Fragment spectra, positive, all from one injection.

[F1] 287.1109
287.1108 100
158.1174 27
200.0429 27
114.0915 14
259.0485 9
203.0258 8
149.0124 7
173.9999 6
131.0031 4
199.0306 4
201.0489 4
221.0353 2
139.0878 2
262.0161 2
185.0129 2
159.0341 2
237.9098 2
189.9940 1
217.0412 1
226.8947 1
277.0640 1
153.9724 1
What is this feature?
Tentative composition C12H16N4NaO3+. Another ion of the same compound would help confirm this. It comes off at 102 s.

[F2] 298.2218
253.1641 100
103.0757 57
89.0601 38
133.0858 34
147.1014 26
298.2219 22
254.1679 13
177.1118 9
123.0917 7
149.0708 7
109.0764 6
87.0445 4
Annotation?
Tentative composition C13H32NO6+. Estimated probability 0.57. It comes off at 103 s.
Peak formulas, by exact mass: 298.2219 C13H32NO6+ precursor | 253.1641 C11H25O6+ (C2H7N lost) | 147.1014 C7H15O3+ | 133.0858 C6H13O3+ | 103.0757 C5H11O2+ | 89.0601 C4H9O2+ | 87.0445 C4H7O2+

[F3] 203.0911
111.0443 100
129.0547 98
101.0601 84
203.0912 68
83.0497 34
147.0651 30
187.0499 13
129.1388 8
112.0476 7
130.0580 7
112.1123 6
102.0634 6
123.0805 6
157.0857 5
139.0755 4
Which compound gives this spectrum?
Likely formula C9H14O5 ([M+H]+, ion C9H15O5+). Estimated probability 0.72. It comes off at 103 s.
Structure candidates, most likely first: 6-(2,3-dihydroxypropoxy)-6-oxohexanoic acid, O=C(O)CCCCC(=O)OCC(O)CO as [M+H-H2O]+ 0.09 | 6-(oxiran-2-ylmethoxy)-6-oxohexanoic acid, O=C(O)CCCCC(=O)OCC1CO1 as [M+H]+ 0.03 | O=C1CCCCC(=O)OCC(O)CO1 as [M+H]+ (in silico) 0.03 | not listed 0.85
Peak formulas, by exact mass: 203.0912 C9H15O5+ precursor | 157.0857 C8H13O3+ (CH2O2 lost) | 147.0651 C6H11O4+ (C3H4O lost) | 139.0755 C8H11O2+ (CH2O2 + H2O lost) | 129.0547 C6H9O3+ (C3H6O2 lost) | 123.0805 C8H11O+ (CH4O4 lost) | 111.0443 C6H7O2+ (C3H8O3 lost) | 101.0601 C5H9O2+ | 83.0497 C5H7O+

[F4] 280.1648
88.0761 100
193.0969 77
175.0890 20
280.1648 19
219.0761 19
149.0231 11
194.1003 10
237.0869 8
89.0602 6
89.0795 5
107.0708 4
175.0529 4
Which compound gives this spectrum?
Tentative composition C14H22N3O3+. Estimated probability 0.52. It comes off at 105 s.
Peak formulas, by exact mass: 280.1648 C14H22N3O3+ precursor | 193.0969 C10H13N2O2+ (C4H9NO lost) | 149.0231 C8H5O3+ | 107.0708 C4H11O3+ | 88.0761 C4H10NO+

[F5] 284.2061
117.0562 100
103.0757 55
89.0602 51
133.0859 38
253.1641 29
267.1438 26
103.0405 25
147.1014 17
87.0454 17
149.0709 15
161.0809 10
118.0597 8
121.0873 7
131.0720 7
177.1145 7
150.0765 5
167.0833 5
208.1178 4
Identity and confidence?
Tentative composition C12H30NO6+. The call may need more than this one scan. Estimated probability 0.60. It comes off at 105 s.
Peak formulas, by exact mass: 253.1641 C11H25O6+ (CH5N lost) | 147.1014 C7H15O3+ | 133.0859 C6H13O3+ | 131.0720 C6H11O3+ | 121.0873 C5H13O3+ | 117.0562 C5H9O3+ | 103.0757 C5H11O2+ | 103.0405 C4H7O3+ | 89.0602 C4H9O2+ | 87.0454 C4H7O2+

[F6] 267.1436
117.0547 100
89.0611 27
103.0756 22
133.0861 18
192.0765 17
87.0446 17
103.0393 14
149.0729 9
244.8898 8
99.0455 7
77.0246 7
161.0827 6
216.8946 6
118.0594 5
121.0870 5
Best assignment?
Likely formula C11H22O7 ([M+H]+, ion C11H23O7+). A better scan would help confirm this. Estimated probability 0.80. It comes off at 105 s.
Peak formulas, by exact mass: 161.0827 C7H13O4+ | 133.0861 C6H13O3+ | 121.0870 C5H13O3+ | 117.0547 C5H9O3+ | 103.0756 C5H11O2+ | 103.0393 C4H7O3+ | 99.0455 C5H7O2+ | 89.0611 C4H9O2+ | 87.0446 C4H7O2+ | 77.0246 C2H5O3+

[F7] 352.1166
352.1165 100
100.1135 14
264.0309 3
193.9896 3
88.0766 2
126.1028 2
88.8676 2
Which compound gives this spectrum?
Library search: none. No formula scored well. Small ions: 100.1135 C6H14N+, 88.0766 C4H10NO+. It comes off at 106 s.

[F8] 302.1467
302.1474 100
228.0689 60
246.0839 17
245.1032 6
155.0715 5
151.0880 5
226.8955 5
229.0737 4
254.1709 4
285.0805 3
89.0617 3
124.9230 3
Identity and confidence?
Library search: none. No formula scored well. Neutral losses: C4H8 to 246.0839. Small ions: 89.0617 C4H9O2+. It comes off at 107 s.

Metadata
Organism: Homo sapiens
Acquired on: Q Exactive
Preparation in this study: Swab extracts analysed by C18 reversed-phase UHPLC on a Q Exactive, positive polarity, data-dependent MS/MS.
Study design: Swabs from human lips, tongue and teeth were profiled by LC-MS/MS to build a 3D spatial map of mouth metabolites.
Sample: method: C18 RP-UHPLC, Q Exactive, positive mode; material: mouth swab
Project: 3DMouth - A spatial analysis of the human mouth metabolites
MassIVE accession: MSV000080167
